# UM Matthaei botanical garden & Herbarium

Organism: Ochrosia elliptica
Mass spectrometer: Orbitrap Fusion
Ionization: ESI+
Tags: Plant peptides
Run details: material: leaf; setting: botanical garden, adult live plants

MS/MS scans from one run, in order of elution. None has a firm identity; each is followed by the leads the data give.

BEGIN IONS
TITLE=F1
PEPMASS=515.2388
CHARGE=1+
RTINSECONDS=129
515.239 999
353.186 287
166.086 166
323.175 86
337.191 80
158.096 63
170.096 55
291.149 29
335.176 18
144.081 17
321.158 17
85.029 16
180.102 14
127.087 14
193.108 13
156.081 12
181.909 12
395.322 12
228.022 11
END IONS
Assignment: [M+H]+ of C27H34N2O8; a weak lead is CC=C1CN2C3CC1C(COC1OC(CO)C(O)C(O)C1O)(C(=O)OC)C2Cc1c3[nH]c2ccccc12 or something close to it.
Ranked candidates for C27H34N2O8 [M+H]+: CC=C1CN2C3CC1C(COC1OC(CO)C(O)C(O)C1O)(C(=O)OC)C2Cc1c3[nH]c2ccccc12 (0.54) | other (0.46)
Fragment ions: 515.239 precursor | 353.186 C21H25N2O3+ | 337.191 C21H25N2O2+ | 335.176 C21H23N2O2+ | 323.175 C20H23N2O2+ | 291.149 C19H19N2O+ | 193.108 C8H17O5+ | 180.102 C10H14NO2+ | 170.096 C12H12N+ | 166.086 C9H12NO2+ | 158.096 C11H12N+ | 156.081 C11H10N+ | 144.081 C10H10N+ | 127.087 C6H11N2O+ | 85.029 C4H5O2+

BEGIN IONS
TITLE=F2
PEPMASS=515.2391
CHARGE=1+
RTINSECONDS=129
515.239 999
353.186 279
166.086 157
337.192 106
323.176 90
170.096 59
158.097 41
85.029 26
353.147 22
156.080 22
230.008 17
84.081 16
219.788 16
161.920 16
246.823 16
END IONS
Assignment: [M+H]+ of C27H34N2O8; a weak lead is CC=C1CN2C3CC1C(COC1OC(CO)C(O)C(O)C1O)(C(=O)OC)C2Cc1c3[nH]c2ccccc12 or something close to it.
Ranked candidates for C27H34N2O8 [M+H]+: CC=C1CN2C3CC1C(COC1OC(CO)C(O)C(O)C1O)(C(=O)OC)C2Cc1c3[nH]c2ccccc12 (0.53) | other (0.47)
Fragment ions: 515.239 precursor | 353.186 C21H25N2O3+ | 337.192 C21H25N2O2+ | 323.176 C20H23N2O2+ | 170.096 C12H12N+ | 166.086 C9H12NO2+ | 158.097 C11H12N+ | 85.029 C4H5O2+ | 84.081 C5H10N+

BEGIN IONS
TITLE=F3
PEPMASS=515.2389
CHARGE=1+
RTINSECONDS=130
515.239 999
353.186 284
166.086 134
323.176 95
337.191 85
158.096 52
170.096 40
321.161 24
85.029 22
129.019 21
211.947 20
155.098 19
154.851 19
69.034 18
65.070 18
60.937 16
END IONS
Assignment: [M+H]+ of C27H34N2O8; a weak lead is CC=C1CN2C3CC1C(COC1OC(CO)C(O)C(O)C1O)(C(=O)OC)C2Cc1c3[nH]c2ccccc12 or something close to it.
Ranked candidates for C27H34N2O8 [M+H]+: CC=C1CN2C3CC1C(COC1OC(CO)C(O)C(O)C1O)(C(=O)OC)C2Cc1c3[nH]c2ccccc12 (0.53) | other (0.47)
Fragment ions: 515.239 precursor | 353.186 C21H25N2O3+ | 337.191 C21H25N2O2+ | 323.176 C20H23N2O2+ | 321.161 C20H21N2O2+ | 170.096 C12H12N+ | 166.086 C9H12NO2+ | 158.096 C11H12N+ | 129.019 C5H5O4+ | 85.029 C4H5O2+ | 69.034 C4H5O+

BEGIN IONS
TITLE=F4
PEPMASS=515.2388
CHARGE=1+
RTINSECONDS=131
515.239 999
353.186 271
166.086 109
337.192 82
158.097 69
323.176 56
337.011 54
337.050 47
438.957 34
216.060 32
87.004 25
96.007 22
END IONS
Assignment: Ion C27H35N2O8+, likely [M+H]+ of C27H34N2O8; structure open.
Ranked candidates for C27H34N2O8 [M+H]+: CC=C1CN2C3CC1C(COC1OC(CO)C(O)C(O)C1O)(C(=O)OC)C2Cc1c3[nH]c2ccccc12 (0.54) | other (0.46)
Fragment ions: 515.239 precursor | 353.186 C21H25N2O3+ | 337.192 C21H25N2O2+ | 323.176 C20H23N2O2+ | 166.086 C9H12NO2+ | 158.097 C11H12N+

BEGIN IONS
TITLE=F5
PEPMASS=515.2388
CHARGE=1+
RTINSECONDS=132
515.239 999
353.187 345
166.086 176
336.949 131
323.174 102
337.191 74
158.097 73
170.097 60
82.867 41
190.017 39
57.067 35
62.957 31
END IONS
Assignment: [M+H]+ of C27H34N2O8; a weak lead is CC=C1CN2C3CC1C(COC1OC(CO)C(O)C(O)C1O)(C(=O)OC)C2Cc1c3[nH]c2ccccc12 or something close to it.
Ranked candidates for C27H34N2O8 [M+H]+: CC=C1CN2C3CC1C(COC1OC(CO)C(O)C(O)C1O)(C(=O)OC)C2Cc1c3[nH]c2ccccc12 (0.51) | other (0.49)
Fragment ions: 515.239 precursor | 353.187 C21H25N2O3+ | 337.191 C21H25N2O2+ | 323.174 C20H23N2O2+ | 170.097 C12H12N+ | 166.086 C9H12NO2+ | 158.097 C11H12N+

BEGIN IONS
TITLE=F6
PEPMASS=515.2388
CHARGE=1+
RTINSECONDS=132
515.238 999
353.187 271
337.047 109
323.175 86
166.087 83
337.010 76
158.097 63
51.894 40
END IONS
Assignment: Ion C27H35N2O8+, likely [M+H]+ of C27H34N2O8; structure open. A better scan would help confirm this.
Ranked candidates for C27H34N2O8 [M+H]+: CC=C1CN2C3CC1C(COC1OC(CO)C(O)C(O)C1O)(C(=O)OC)C2Cc1c3[nH]c2ccccc12 (0.44) | other (0.56)
Fragment ions: 515.238 precursor | 353.187 C21H25N2O3+ | 323.175 C20H23N2O2+ | 166.087 C9H12NO2+ | 158.097 C11H12N+

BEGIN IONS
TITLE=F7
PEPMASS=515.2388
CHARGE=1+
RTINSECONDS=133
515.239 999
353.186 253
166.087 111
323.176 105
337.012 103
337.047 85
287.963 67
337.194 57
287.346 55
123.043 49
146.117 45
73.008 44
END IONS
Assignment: Ion C27H35N2O8+, likely [M+H]+ of C27H34N2O8; structure open. A better scan would help confirm this.
Ranked candidates for C27H34N2O8 [M+H]+: CC=C1CN2C3CC1C(COC1OC(CO)C(O)C(O)C1O)(C(=O)OC)C2Cc1c3[nH]c2ccccc12 (0.44) | other (0.56)
Fragment ions: 515.239 precursor | 353.186 C21H25N2O3+ | 323.176 C20H23N2O2+ | 166.087 C9H12NO2+ | 146.117 C7H16NO2+

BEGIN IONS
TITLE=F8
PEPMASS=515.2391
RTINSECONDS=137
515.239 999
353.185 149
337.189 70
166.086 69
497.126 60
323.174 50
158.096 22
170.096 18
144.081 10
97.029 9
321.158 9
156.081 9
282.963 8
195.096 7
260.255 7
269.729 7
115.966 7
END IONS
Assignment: [M+H]+ of C27H34N2O8; a weak lead is CC=C1CN2C3CC1C(COC1OC(CO)C(O)C(O)C1O)(C(=O)OC)C2Cc1c3[nH]c2ccccc12 or something close to it.
Ranked candidates for C27H34N2O8 [M+H]+: CC=C1CN2C3CC1C(COC1OC(CO)C(O)C(O)C1O)(C(=O)OC)C2Cc1c3[nH]c2ccccc12 (0.52) | other (0.48)
Fragment ions: 515.239 precursor | 353.185 C21H25N2O3+ | 337.189 C18H27NO5+• | 323.174 C20H23N2O2+ | 170.096 C12H12N+ | 166.086 C9H12NO2+ | 158.096 C11H12N+ | 156.081 C11H10N+ | 144.081 C10H10N+ | 97.029 C5H5O2+

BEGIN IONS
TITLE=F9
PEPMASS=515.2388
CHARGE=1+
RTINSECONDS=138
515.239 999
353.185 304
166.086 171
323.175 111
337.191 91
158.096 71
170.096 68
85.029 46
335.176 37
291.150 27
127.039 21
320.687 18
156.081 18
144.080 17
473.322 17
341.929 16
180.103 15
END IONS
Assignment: [M+H]+ of C27H34N2O8; a weak lead is CC=C1CN2C3CC1C(COC1OC(CO)C(O)C(O)C1O)(C(=O)OC)C2Cc1c3[nH]c2ccccc12 or something close to it.
Ranked candidates for C27H34N2O8 [M+H]+: CC=C1CN2C3CC1C(COC1OC(CO)C(O)C(O)C1O)(C(=O)OC)C2Cc1c3[nH]c2ccccc12 (0.55) | other (0.45)
Fragment ions: 515.239 precursor | 353.185 C21H25N2O3+ | 337.191 C21H25N2O2+ | 335.176 C21H23N2O2+ | 323.175 C20H23N2O2+ | 291.150 C19H19N2O+ | 180.103 C10H14NO2+ | 166.086 C9H12NO2+ | 158.096 C11H12N+ | 156.081 C11H10N+ | 127.039 C6H7O3+ | 85.029 C4H5O2+

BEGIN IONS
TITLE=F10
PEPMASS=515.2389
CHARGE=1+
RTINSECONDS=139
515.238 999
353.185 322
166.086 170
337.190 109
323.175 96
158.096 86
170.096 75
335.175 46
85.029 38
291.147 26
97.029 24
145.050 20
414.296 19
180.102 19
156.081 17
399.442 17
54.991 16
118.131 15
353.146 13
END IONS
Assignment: [M+H]+ of C27H34N2O8; a weak lead is CC=C1CN2C3CC1C(COC1OC(CO)C(O)C(O)C1O)(C(=O)OC)C2Cc1c3[nH]c2ccccc12 or something close to it.
Ranked candidates for C27H34N2O8 [M+H]+: CC=C1CN2C3CC1C(COC1OC(CO)C(O)C(O)C1O)(C(=O)OC)C2Cc1c3[nH]c2ccccc12 (0.54) | other (0.46)
Fragment ions: 515.238 precursor | 353.185 C21H25N2O3+ | 337.190 C21H25N2O2+ | 335.175 C21H23N2O2+ | 323.175 C20H23N2O2+ | 180.102 C10H14NO2+ | 170.096 C12H12N+ | 166.086 C9H12NO2+ | 158.096 C11H12N+ | 156.081 C11H10N+ | 145.050 C6H9O4+ | 97.029 C5H5O2+ | 85.029 C4H5O2+

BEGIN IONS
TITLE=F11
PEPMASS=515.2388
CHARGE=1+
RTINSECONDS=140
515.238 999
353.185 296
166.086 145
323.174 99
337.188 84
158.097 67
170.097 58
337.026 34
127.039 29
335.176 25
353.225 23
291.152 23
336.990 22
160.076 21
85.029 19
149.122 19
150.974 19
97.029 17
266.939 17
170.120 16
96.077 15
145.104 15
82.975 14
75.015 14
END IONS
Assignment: [M+H]+ of C27H34N2O8; a weak lead is CC=C1CN2C3CC1C(COC1OC(CO)C(O)C(O)C1O)(C(=O)OC)C2Cc1c3[nH]c2ccccc12 or something close to it.
Ranked candidates for C27H34N2O8 [M+H]+: CC=C1CN2C3CC1C(COC1OC(CO)C(O)C(O)C1O)(C(=O)OC)C2Cc1c3[nH]c2ccccc12 (0.52) | other (0.48)
Fragment ions: 515.238 precursor | 353.185 C21H25N2O3+ | 337.188 C15H29O8+ | 335.176 C21H23N2O2+ | 323.174 C17H25NO5+• | 170.097 C12H12N+ | 166.086 C9H12NO2+ | 160.076 C10H10NO+ | 158.097 C11H12N+ | 127.039 C6H7O3+ | 97.029 C5H5O2+ | 85.029 C4H5O2+

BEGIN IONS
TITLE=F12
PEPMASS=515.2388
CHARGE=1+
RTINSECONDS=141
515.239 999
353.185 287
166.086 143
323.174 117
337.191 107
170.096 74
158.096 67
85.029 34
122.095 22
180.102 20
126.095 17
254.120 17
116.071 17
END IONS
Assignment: [M+H]+ of C27H34N2O8; a weak lead is CC=C1CN2C3CC1C(COC1OC(CO)C(O)C(O)C1O)(C(=O)OC)C2Cc1c3[nH]c2ccccc12 or something close to it.
Ranked candidates for C27H34N2O8 [M+H]+: CC=C1CN2C3CC1C(COC1OC(CO)C(O)C(O)C1O)(C(=O)OC)C2Cc1c3[nH]c2ccccc12 (0.54) | other (0.46)
Fragment ions: 515.239 precursor | 353.185 C21H25N2O3+ | 337.191 C21H25N2O2+ | 323.174 C17H25NO5+• | 180.102 C10H14NO2+ | 170.096 C12H12N+ | 166.086 C9H12NO2+ | 158.096 C11H12N+ | 116.071 C5H10NO2+ | 85.029 C4H5O2+

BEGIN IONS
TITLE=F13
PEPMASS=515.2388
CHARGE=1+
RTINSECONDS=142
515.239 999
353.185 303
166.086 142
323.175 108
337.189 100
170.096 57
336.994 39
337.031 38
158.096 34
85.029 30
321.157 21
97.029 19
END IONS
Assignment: [M+H]+ of C27H34N2O8; a weak lead is CC=C1CN2C3CC1C(COC1OC(CO)C(O)C(O)C1O)(C(=O)OC)C2Cc1c3[nH]c2ccccc12 or something close to it.
Ranked candidates for C27H34N2O8 [M+H]+: CC=C1CN2C3CC1C(COC1OC(CO)C(O)C(O)C1O)(C(=O)OC)C2Cc1c3[nH]c2ccccc12 (0.53) | other (0.47)
Fragment ions: 515.239 precursor | 353.185 C21H25N2O3+ | 337.189 C18H27NO5+• | 323.175 C20H23N2O2+ | 170.096 C12H12N+ | 166.086 C9H12NO2+ | 158.096 C11H12N+ | 97.029 C5H5O2+ | 85.029 C4H5O2+

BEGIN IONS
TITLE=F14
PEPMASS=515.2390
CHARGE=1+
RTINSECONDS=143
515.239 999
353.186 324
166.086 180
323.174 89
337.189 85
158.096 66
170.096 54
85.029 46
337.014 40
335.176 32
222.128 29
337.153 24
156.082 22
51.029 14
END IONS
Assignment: [M+H]+ of C27H34N2O8; a weak lead is CC=C1CN2C3CC1C(COC1OC(CO)C(O)C(O)C1O)(C(=O)OC)C2Cc1c3[nH]c2ccccc12 or something close to it.
Ranked candidates for C27H34N2O8 [M+H]+: CC=C1CN2C3CC1C(COC1OC(CO)C(O)C(O)C1O)(C(=O)OC)C2Cc1c3[nH]c2ccccc12 (0.54) | other (0.46)
Fragment ions: 515.239 precursor | 353.186 C21H25N2O3+ | 337.189 C18H27NO5+• | 335.176 C21H23N2O2+ | 323.174 C17H25NO5+• | 222.128 C16H16N+ | 170.096 C12H12N+ | 166.086 C9H12NO2+ | 158.096 C11H12N+ | 156.082 C11H10N+ | 85.029 C4H5O2+

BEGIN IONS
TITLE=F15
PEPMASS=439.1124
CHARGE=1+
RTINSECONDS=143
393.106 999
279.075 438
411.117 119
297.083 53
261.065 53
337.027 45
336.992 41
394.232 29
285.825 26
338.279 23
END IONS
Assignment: Reads as metal adduct ion.

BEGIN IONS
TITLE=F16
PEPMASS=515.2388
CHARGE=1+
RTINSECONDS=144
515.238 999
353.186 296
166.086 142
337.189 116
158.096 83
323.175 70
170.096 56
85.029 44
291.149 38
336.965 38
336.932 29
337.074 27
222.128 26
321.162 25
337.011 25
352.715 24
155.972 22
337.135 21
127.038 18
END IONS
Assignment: [M+H]+ of C27H34N2O8; a weak lead is CC=C1CN2C3CC1C(COC1OC(CO)C(O)C(O)C1O)(C(=O)OC)C2Cc1c3[nH]c2ccccc12 or something close to it.
Ranked candidates for C27H34N2O8 [M+H]+: CC=C1CN2C3CC1C(COC1OC(CO)C(O)C(O)C1O)(C(=O)OC)C2Cc1c3[nH]c2ccccc12 (0.53) | other (0.47)
Fragment ions: 515.238 precursor | 353.186 C21H25N2O3+ | 337.189 C18H27NO5+• | 323.175 C20H23N2O2+ | 291.149 C19H19N2O+ | 222.128 C16H16N+ | 166.086 C9H12NO2+ | 158.096 C11H12N+ | 127.038 C6H7O3+ | 85.029 C4H5O2+

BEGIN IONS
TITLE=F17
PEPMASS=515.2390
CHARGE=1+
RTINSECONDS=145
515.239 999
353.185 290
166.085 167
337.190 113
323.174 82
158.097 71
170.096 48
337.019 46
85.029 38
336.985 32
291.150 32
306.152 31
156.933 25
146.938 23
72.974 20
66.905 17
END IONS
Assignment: [M+H]+ of C27H34N2O8; a weak lead is CC=C1CN2C3CC1C(COC1OC(CO)C(O)C(O)C1O)(C(=O)OC)C2Cc1c3[nH]c2ccccc12 or something close to it.
Ranked candidates for C27H34N2O8 [M+H]+: CC=C1CN2C3CC1C(COC1OC(CO)C(O)C(O)C1O)(C(=O)OC)C2Cc1c3[nH]c2ccccc12 (0.53) | other (0.47)
Fragment ions: 515.239 precursor | 353.185 C21H25N2O3+ | 337.190 C21H25N2O2+ | 323.174 C20H23N2O2+ | 291.150 C19H19N2O+ | 170.096 C12H12N+ | 166.085 C9H12NO2+ | 158.097 C11H12N+ | 85.029 C4H5O2+

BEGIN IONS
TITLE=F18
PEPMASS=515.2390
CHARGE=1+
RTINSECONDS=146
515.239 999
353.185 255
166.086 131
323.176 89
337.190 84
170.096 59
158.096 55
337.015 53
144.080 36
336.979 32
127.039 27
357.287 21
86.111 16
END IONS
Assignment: [M+H]+ of C27H34N2O8; a weak lead is CC=C1CN2C3CC1C(COC1OC(CO)C(O)C(O)C1O)(C(=O)OC)C2Cc1c3[nH]c2ccccc12 or something close to it.
Ranked candidates for C27H34N2O8 [M+H]+: CC=C1CN2C3CC1C(COC1OC(CO)C(O)C(O)C1O)(C(=O)OC)C2Cc1c3[nH]c2ccccc12 (0.52) | other (0.48)
Fragment ions: 515.239 precursor | 353.185 C21H25N2O3+ | 337.190 C21H25N2O2+ | 323.176 C20H23N2O2+ | 170.096 C12H12N+ | 166.086 C9H12NO2+ | 158.096 C11H12N+ | 144.080 C10H10N+ | 127.039 C6H7O3+

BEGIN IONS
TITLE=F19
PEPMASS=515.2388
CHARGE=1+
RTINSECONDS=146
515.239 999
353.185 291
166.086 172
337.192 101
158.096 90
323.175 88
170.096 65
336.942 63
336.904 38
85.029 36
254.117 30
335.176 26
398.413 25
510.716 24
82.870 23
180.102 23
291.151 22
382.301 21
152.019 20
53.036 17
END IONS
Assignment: [M+H]+ of C27H34N2O8; a weak lead is CC=C1CN2C3CC1C(COC1OC(CO)C(O)C(O)C1O)(C(=O)OC)C2Cc1c3[nH]c2ccccc12 or something close to it.
Ranked candidates for C27H34N2O8 [M+H]+: CC=C1CN2C3CC1C(COC1OC(CO)C(O)C(O)C1O)(C(=O)OC)C2Cc1c3[nH]c2ccccc12 (0.52) | other (0.48)
Fragment ions: 515.239 precursor | 353.185 C21H25N2O3+ | 337.192 C21H25N2O2+ | 335.176 C21H23N2O2+ | 323.175 C20H23N2O2+ | 291.151 C19H19N2O+ | 254.117 C16H16NO2+ | 180.102 C10H14NO2+ | 170.096 C12H12N+ | 166.086 C9H12NO2+ | 158.096 C11H12N+ | 152.019 C3H6NO6+ | 85.029 C4H5O2+
